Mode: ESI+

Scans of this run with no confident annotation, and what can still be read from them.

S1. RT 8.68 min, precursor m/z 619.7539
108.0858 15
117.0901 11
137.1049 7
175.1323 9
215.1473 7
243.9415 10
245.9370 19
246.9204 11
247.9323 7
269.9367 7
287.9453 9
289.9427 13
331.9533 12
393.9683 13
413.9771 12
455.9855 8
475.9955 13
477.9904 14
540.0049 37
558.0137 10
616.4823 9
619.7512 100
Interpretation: Likely inorganic or metal-containing ion. This scan alone may not settle the call.

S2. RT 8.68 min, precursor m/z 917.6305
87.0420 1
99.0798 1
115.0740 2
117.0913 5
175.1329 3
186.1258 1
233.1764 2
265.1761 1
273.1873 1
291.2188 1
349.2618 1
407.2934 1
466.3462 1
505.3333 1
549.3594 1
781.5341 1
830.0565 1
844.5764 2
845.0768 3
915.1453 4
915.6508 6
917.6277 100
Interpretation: By mass alone: 117.0913 C6H13O2+.

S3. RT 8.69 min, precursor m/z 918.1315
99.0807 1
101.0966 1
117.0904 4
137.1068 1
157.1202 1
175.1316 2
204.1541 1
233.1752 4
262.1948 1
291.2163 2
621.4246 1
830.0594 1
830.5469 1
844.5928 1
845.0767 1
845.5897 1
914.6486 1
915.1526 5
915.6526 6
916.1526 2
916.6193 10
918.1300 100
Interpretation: By mass alone: 137.1068 C8H13N2+, 101.0966 C6H13O+, 99.0807 C6H11O+.

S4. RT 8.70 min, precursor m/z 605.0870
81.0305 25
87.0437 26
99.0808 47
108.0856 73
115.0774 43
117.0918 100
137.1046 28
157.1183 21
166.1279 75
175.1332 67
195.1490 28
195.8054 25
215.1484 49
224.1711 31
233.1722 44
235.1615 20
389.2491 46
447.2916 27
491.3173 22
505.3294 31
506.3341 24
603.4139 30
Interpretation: By mass alone: 99.0808 C6H11O+, 87.0437 C4H7O2+.

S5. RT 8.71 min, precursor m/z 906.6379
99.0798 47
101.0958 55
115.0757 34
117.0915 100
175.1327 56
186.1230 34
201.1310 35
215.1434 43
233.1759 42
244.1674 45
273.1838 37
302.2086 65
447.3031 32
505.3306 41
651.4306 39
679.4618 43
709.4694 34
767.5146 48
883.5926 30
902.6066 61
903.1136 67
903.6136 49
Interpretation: By mass alone: 117.0915 C6H13O2+, 115.0757 C6H11O2+, 101.0958 C6H13O+.

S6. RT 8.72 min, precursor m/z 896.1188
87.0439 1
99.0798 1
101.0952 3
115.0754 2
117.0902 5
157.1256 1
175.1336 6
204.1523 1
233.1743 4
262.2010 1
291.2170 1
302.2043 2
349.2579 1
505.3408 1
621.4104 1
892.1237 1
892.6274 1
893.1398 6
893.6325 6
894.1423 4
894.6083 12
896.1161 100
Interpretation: By mass alone: 115.0754 C6H11O2+, 87.0439 C4H7O2+.

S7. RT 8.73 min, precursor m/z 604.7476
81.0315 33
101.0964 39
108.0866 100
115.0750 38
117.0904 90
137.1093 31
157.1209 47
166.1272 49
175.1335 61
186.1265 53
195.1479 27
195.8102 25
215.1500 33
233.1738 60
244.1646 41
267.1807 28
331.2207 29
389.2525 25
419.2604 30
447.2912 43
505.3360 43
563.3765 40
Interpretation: By mass alone: 115.0750 C6H11O2+, 101.0964 C6H13O+.

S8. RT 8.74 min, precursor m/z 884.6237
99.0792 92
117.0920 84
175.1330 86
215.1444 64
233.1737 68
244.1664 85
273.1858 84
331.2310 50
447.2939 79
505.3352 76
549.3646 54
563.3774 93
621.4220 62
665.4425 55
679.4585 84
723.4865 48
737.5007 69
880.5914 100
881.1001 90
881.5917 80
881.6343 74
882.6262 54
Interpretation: No confident match or formula.

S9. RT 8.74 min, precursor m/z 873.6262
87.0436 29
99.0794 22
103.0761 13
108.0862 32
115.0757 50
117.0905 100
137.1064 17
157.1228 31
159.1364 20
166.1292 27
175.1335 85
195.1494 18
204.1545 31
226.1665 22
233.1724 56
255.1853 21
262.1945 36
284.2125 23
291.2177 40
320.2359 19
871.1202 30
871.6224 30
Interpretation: By mass alone: 157.1228 C9H17O2+, 137.1064 C8H13N2+, 115.0757 C6H11O2+, 87.0436 C4H7O2+.

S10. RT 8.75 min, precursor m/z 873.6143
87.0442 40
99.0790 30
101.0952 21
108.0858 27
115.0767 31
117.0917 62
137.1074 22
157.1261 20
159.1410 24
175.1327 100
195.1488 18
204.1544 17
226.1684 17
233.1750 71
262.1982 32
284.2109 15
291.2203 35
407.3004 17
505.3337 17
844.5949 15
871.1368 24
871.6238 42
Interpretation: By mass alone: 137.1074 C8H13N2+, 87.0442 C4H7O2+.

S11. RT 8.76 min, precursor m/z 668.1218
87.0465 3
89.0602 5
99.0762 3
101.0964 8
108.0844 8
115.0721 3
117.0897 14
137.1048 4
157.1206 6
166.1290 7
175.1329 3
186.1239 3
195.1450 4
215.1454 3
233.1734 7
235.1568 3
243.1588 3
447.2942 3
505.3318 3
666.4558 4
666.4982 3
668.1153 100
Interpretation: By mass alone: 101.0964 C6H13O+, 89.0602 C4H9O2+. Possible markers: 89.0602 (polyethylene glycol unit).

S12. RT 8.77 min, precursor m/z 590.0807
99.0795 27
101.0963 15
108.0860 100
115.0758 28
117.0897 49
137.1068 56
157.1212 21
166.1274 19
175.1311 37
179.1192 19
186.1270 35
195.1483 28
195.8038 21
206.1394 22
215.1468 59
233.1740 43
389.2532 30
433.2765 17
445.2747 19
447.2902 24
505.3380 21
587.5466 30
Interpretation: By mass alone: 137.1068 C8H13N2+, 115.0758 C6H11O2+, 101.0963 C6H13O+.

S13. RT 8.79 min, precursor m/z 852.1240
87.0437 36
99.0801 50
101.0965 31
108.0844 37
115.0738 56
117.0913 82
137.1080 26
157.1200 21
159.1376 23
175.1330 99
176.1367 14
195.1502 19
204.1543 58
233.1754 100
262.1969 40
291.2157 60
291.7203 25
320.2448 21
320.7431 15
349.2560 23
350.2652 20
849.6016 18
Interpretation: By mass alone: 159.1376 C9H19O2+, 117.0913 C6H13O2+, 101.0965 C6H13O+, 99.0801 C6H11O+, 87.0437 C4H7O2+.

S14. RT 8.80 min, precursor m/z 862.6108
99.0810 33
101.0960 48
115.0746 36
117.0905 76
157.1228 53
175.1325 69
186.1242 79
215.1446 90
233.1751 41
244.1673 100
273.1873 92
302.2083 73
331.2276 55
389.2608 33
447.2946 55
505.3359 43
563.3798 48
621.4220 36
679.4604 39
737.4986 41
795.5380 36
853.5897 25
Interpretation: By mass alone: 101.0960 C6H13O+, 99.0810 C6H11O+.

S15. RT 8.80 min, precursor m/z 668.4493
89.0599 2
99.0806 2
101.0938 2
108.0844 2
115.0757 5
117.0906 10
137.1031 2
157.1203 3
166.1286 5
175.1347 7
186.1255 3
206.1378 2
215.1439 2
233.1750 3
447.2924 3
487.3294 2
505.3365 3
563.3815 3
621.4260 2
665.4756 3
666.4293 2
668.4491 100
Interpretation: By mass alone: 117.0906 C6H13O2+, 115.0757 C6H11O2+, 99.0806 C6H11O+, 89.0599 C4H9O2+. Possible markers: 89.0599 (polyethylene glycol unit).

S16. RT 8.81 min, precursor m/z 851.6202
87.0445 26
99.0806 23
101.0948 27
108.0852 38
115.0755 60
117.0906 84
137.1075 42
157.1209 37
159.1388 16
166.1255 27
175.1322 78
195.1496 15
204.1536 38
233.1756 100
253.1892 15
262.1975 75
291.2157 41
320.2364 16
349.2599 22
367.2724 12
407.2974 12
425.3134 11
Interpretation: By mass alone: 137.1075 C8H13N2+, 117.0906 C6H13O2+, 115.0755 C6H11O2+, 99.0806 C6H11O+, 87.0445 C4H7O2+.

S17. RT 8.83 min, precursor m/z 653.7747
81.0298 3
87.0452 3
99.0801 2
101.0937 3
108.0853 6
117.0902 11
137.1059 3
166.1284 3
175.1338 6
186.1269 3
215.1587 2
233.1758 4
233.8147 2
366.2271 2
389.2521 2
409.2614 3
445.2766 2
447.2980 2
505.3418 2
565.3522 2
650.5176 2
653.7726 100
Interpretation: By mass alone: 99.0801 C6H11O+.

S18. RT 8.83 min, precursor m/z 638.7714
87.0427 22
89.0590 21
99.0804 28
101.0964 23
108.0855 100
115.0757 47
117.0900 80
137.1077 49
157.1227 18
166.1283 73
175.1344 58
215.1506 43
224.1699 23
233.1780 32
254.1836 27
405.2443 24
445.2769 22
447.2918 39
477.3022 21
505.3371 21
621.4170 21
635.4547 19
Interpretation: By mass alone: 157.1227 C9H17O2+, 137.1077 C8H13N2+, 115.0757 C6H11O2+, 101.0964 C6H13O+, 99.0804 C6H11O+, 89.0590 C4H9O2+. Possible markers: 89.0590 (polyethylene glycol unit).

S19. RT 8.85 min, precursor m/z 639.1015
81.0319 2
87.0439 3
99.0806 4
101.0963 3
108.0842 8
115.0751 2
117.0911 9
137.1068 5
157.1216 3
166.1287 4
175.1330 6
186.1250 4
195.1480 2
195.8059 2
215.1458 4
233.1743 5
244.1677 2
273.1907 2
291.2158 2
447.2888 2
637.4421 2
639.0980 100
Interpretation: By mass alone: 137.1068 C8H13N2+, 117.0911 C6H13O2+, 115.0751 C6H11O2+, 101.0963 C6H13O+, 99.0806 C6H11O+, 87.0439 C4H7O2+.

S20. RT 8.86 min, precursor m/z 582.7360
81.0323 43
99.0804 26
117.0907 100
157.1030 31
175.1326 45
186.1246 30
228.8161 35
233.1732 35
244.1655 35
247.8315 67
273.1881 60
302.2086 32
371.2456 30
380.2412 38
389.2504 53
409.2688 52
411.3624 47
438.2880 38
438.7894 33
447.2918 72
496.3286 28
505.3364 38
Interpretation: By mass alone: 117.0907 C6H13O2+, 99.0804 C6H11O+.

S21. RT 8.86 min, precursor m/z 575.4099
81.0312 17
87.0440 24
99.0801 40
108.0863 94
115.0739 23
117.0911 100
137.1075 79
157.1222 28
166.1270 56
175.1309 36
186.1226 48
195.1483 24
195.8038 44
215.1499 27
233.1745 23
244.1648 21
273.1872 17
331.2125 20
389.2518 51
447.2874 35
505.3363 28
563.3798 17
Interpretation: By mass alone: 157.1222 C9H17O2+, 137.1075 C8H13N2+, 117.0911 C6H13O2+, 99.0801 C6H11O+, 87.0440 C4H7O2+.

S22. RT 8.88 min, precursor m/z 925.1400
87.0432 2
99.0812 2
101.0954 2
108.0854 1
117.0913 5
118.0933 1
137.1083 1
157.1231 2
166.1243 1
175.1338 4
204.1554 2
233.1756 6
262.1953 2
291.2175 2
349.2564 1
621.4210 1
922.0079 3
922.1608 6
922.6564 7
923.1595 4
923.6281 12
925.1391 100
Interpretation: By mass alone: 117.0913 C6H13O2+, 87.0432 C4H7O2+.
